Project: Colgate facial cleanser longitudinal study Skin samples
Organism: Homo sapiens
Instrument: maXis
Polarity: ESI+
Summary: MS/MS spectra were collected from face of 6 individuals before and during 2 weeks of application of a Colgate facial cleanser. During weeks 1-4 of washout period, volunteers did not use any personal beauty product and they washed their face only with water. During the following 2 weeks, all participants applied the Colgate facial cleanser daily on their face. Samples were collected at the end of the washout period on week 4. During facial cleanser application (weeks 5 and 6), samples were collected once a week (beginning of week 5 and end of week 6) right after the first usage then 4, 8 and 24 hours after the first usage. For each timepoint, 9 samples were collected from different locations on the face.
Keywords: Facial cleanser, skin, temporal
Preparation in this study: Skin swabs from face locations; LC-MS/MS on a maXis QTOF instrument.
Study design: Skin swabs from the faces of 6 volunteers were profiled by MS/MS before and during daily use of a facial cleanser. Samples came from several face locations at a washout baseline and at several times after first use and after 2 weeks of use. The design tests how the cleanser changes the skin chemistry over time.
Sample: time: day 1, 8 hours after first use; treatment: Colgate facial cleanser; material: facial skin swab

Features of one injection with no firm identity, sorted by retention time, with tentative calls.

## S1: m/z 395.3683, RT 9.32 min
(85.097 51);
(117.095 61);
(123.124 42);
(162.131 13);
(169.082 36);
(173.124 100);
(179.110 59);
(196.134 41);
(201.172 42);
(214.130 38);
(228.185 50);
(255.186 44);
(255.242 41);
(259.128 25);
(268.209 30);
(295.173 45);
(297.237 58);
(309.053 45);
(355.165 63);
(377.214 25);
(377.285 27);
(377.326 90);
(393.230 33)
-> Tentative composition C29H47+. A better scan would help confirm this. Some main peaks are unassigned, so the spectrum may be mixed.

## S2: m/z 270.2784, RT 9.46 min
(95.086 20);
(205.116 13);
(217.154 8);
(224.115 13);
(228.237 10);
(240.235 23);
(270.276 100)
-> The ion is C17H36NO+. A better scan would help confirm this.

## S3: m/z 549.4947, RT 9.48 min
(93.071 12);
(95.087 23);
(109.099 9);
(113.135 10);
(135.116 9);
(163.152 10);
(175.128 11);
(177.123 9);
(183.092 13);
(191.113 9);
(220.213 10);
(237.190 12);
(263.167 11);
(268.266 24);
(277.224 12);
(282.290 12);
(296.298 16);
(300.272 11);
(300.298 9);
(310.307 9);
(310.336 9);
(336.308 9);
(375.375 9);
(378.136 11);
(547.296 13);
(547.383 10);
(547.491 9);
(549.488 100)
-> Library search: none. No confident formula. Small ions: 135.116 C10H15+, 93.071 C7H9+.

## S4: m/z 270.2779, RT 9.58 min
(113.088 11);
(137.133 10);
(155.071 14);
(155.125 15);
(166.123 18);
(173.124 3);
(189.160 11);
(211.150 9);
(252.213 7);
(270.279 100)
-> The ion is C17H36NO+. A better scan would help confirm this.

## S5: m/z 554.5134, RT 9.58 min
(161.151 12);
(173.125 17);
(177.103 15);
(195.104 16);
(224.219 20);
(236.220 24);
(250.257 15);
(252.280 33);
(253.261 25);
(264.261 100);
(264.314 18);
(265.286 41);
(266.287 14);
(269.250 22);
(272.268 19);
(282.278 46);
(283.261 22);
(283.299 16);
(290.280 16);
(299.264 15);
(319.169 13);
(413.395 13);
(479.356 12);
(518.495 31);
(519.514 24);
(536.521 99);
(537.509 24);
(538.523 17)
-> Tentative composition C34H68NO4+. Some main peaks are unassigned, so the spectrum may be mixed.

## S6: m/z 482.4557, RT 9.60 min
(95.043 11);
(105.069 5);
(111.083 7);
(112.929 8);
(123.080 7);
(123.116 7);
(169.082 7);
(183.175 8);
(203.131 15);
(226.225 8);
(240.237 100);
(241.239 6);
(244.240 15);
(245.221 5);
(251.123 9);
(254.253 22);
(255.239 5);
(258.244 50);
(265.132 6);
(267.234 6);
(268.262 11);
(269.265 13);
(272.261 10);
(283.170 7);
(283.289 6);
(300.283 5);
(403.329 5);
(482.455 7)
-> The ion is C30H60NO3+. A better scan would help confirm this. Some main peaks are unassigned, so the spectrum may be mixed.

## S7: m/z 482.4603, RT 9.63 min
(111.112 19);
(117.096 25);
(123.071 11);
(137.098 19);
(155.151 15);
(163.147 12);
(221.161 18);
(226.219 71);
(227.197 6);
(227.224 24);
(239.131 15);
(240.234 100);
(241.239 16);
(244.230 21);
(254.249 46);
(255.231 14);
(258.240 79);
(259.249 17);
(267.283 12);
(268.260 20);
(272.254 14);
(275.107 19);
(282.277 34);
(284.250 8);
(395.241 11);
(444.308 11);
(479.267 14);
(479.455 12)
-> The ion is C30H60NO3+. A better scan would help confirm this.

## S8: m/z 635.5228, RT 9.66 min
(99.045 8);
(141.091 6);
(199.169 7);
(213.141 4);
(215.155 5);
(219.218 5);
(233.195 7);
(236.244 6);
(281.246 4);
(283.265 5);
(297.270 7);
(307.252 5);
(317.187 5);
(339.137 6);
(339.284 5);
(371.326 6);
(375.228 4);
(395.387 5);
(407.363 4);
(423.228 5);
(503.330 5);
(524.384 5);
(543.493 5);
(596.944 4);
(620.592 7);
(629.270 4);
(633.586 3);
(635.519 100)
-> Tentative composition C37H72NaO6+. This ion alone may not settle the call.

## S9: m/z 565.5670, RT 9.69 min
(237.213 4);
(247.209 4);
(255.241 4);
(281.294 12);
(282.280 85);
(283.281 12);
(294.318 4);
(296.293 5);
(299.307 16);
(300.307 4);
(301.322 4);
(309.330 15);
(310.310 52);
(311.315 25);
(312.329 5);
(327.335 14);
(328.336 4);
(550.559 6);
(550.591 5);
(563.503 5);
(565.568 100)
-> Tentative composition C36H73N2O2+.
Possible structures for C36H72N2O2 [M+H]+ (probability): N-[2-(hexadecanoylamino)ethyl]octadecanamide, CCCCCCCCCCCCCCCCCC(=O)NCCNC(=O)CCCCCCCCCCCCCCC, p=0.29; N-[4-(hexadecanoylamino)butyl]hexadecanamide, CCCCCCCCCCCCCCCC(=O)NCCCCNC(=O)CCCCCCCCCCCCCCC, p=0.10; other, p=0.61

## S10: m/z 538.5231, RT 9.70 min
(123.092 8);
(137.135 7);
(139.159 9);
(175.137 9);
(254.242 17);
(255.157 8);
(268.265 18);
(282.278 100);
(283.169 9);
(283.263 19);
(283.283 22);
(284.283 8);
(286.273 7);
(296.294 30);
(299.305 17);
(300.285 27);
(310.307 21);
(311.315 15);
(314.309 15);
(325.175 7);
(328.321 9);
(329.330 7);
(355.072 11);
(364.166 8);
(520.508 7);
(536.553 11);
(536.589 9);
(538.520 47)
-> Tentative composition C34H68NO3+. A better scan would help confirm this.

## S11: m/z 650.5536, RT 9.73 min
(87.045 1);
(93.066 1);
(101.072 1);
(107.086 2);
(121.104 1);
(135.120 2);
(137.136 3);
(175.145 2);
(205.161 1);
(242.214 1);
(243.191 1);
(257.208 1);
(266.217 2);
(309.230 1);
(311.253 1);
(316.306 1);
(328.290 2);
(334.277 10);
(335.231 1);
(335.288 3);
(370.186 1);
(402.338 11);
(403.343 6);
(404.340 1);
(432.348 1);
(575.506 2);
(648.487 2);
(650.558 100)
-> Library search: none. No confident formula. Small ions: 107.086 C8H11+, 87.045 C4H7O2+.

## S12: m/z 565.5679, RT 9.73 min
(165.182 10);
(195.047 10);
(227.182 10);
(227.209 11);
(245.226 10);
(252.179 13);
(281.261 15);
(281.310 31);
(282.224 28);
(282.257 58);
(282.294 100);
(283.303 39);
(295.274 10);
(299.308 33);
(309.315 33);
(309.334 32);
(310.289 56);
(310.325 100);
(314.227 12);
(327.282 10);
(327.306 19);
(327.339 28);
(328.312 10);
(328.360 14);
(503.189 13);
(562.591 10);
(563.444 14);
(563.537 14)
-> Tentative composition C36H73N2O2+. A better scan would help confirm this.

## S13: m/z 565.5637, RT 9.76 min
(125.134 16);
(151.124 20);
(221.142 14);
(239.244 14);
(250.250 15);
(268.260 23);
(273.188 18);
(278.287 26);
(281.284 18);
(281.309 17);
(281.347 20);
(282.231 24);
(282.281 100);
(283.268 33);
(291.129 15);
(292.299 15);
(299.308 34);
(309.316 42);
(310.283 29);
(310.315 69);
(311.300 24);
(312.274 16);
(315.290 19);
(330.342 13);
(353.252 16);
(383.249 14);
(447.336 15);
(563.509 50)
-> The ion is C36H73N2O2+. A better scan would help confirm this.

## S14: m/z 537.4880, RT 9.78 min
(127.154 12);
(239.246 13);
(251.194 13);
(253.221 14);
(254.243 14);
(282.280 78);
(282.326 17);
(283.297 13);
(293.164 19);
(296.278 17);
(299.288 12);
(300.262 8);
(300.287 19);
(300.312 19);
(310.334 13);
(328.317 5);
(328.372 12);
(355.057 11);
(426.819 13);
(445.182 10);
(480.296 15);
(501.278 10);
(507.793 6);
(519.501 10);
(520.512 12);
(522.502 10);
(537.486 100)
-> Tentative composition C34H65O4+. This ion alone may not settle the call. Some main peaks are unassigned, so the spectrum may be mixed.

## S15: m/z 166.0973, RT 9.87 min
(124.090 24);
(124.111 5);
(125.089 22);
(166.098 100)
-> Tentative composition C8H12N3O+. A better scan would help confirm this.

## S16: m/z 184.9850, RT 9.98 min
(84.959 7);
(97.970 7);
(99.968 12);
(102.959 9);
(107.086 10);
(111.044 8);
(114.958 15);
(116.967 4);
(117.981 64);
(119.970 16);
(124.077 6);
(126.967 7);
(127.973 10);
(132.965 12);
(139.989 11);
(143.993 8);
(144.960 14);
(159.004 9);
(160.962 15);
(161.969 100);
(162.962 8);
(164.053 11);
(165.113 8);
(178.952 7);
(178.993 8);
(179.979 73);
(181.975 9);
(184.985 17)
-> Reads as inorganic or metal-containing ion. A better scan would help confirm this.

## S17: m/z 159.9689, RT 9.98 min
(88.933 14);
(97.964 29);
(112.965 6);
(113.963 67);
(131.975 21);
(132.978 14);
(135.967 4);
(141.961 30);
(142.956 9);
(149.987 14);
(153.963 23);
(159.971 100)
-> Reads as inorganic or metal-containing ion.

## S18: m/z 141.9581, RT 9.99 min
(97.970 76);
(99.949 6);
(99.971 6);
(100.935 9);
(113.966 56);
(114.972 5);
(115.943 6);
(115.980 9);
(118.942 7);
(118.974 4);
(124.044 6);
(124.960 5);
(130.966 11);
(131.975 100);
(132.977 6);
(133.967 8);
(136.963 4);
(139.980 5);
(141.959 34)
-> Reads as inorganic or metal-containing ion.
